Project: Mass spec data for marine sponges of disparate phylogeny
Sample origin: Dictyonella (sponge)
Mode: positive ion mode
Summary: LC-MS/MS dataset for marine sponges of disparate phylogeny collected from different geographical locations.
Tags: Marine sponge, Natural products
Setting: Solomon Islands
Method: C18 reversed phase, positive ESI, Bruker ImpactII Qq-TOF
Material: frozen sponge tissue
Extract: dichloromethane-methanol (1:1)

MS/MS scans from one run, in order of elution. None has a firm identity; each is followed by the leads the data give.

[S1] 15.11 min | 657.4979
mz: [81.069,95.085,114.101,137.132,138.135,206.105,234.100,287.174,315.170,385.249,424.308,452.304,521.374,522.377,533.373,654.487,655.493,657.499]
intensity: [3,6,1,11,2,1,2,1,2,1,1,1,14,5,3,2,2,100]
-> By mass alone: 114.101 C5H12N3+, 95.085 C7H11+, 81.069 C6H9+.

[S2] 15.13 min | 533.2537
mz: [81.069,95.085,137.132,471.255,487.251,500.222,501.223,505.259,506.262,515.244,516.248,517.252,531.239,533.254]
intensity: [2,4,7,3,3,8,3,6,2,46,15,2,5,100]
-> Neutral losses: H2O to 515.244, CO to 505.259. Peaks explained: 515.244 C33H31N4O2+, 505.259 C32H33N4O2+, 487.251 C32H31N4O+, 95.085 C7H11+. Ion formula probably C33H33N4O3+.

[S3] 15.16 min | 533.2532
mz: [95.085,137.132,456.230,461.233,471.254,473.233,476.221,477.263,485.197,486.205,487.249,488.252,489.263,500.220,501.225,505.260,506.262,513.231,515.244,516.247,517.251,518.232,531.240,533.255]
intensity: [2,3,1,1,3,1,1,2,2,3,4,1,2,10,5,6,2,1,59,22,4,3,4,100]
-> Neutral losses: H2O to 515.244. Fragment formulas: 515.244 C33H31N4O2+, 505.260 C32H33N4O2+, 487.249 C32H31N4O+. Ion formula probably C33H33N4O3+.

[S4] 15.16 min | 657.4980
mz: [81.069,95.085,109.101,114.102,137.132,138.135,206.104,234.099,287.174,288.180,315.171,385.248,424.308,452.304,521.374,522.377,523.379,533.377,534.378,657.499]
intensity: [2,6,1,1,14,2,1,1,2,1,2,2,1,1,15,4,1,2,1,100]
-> By mass alone: 81.069 C6H9+. Formula candidates: C43H65N2O3+ (88% of fragment height).

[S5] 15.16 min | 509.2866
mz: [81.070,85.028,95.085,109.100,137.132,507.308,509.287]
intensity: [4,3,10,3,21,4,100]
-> Ion formula probably C29H42NaO6+. This ion alone may not settle the call.

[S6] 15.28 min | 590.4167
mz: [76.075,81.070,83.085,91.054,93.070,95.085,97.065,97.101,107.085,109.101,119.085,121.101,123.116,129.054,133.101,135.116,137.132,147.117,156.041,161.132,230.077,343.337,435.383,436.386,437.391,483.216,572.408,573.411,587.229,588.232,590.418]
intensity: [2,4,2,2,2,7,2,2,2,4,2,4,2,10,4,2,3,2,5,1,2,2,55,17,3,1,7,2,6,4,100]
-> Neutral losses: H2O to 572.408. Fragments: 572.408 C31H59NO6P+, 435.383 C28H51O3+, 156.041 C3H11NO4P+, 129.054 C6H9O3+, 109.101 C8H13+, 95.085 C7H11+. A weak lead: LPE 26:2, C31H60NO7P, [M+H]+.

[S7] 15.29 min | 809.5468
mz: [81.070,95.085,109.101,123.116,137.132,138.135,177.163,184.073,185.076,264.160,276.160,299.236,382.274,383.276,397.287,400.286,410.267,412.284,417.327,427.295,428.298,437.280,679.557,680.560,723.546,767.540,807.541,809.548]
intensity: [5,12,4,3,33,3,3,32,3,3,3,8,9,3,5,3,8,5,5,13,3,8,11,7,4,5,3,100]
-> Neutral losses: C2H2O to 767.540, C3H2O3 to 723.546. By mass alone: 109.101 C8H13+, 95.085 C7H11+, 81.070 C6H9+.

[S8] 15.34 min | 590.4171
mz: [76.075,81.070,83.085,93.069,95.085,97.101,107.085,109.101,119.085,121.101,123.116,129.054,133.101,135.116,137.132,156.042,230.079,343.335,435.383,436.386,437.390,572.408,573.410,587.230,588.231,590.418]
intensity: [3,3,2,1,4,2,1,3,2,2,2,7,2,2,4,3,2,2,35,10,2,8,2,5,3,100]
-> Neutral losses: H2O to 572.408. Fragments: 572.408 C31H59NO6P+, 435.383 C28H51O3+, 129.054 C6H9O3+, 95.085 C7H11+. A weak lead: LPE 26:2, C31H60NO7P, [M+H]+.

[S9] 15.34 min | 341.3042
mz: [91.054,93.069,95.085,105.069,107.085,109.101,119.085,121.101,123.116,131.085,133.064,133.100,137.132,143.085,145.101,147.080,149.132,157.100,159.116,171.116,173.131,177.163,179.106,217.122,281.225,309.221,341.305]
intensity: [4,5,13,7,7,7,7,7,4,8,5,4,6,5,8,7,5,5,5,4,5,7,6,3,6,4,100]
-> Main product ions: 145.101 C11H13+, 131.085 C10H11+, 109.101 C8H13+, 107.085 C8H11+, 105.069 C8H9+, 95.085 C7H11+. Ion formula probably C21H41O3+.
Structure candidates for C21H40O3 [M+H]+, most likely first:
  CCCCCCCC1C(O)CC(O)C1CCC(O)CC1CCCC1 8%
  CCCCCCCC1C(O)CC(O)C1CCC(O)C1CCCCC1 3%
  CCCCCCCC1C(O)CC(O)C1CCC(O)CC1CC1CC 3%
  none of these 86%

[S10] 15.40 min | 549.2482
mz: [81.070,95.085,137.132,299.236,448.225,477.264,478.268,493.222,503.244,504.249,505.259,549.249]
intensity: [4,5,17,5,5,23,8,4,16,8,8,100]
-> Neutral losses: CO2 to 505.259, CH2O2 to 503.244. Fragment formulas: 505.259 C32H33N4O2+, 503.244 C32H31N4O2+, 477.264 C31H33N4O+. Likely formula C33H32N4O4 ([M+H]+, ion C33H33N4O4+). Likely class: Tetrapyrroles and derivatives.
Structure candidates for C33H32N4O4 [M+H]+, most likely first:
  C=Cc1c(C)c2cc3nc4c5c6nc(cc7[nH]c(cc1[nH]2)c(C)c7CC)C(C)=C6C(=O)OC5(O)C(=O)CCC4C3C 35%
  C=CC1=C(C)c2cc3[nH]c(c4c5[nH]c(cc6nc(cc1n2)C(C)=C6CC)c(C)c5C(=O)OC4=O)C(CCC=O)C3C (in silico) 4%
  none of these 61%

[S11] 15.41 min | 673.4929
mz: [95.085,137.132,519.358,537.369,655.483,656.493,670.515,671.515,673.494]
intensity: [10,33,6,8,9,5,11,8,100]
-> Neutral losses: H2O to 655.483. By mass alone: 95.085 C7H11+.

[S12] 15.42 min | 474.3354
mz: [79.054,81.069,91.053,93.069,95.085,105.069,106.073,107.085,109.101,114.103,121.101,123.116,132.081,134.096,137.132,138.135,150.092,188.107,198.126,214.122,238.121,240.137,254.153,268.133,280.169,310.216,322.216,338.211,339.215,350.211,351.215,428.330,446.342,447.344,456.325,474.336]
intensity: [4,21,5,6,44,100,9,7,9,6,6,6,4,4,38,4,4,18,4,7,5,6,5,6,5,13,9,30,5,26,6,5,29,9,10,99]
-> Neutral losses: CO to 446.342. Main product ions: 446.342 C31H44NO+, 338.211 C22H28NO2+, 105.069 C8H9+, 95.085 C7H11+. Ion formula probably C32H44NO2+.

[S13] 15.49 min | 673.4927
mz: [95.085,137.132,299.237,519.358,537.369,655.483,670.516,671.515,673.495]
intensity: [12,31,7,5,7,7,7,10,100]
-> Neutral losses: H2O to 655.483. By mass alone: 95.085 C7H11+.

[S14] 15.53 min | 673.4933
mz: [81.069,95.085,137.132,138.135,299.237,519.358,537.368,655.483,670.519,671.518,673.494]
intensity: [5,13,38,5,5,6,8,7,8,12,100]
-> Neutral losses: H2O to 655.483. By mass alone: 95.085 C7H11+.

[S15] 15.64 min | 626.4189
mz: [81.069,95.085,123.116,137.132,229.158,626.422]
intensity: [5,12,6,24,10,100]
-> By mass alone: 95.085 C7H11+. Formula candidates: C34H61NO7P+ (100% of fragment height).
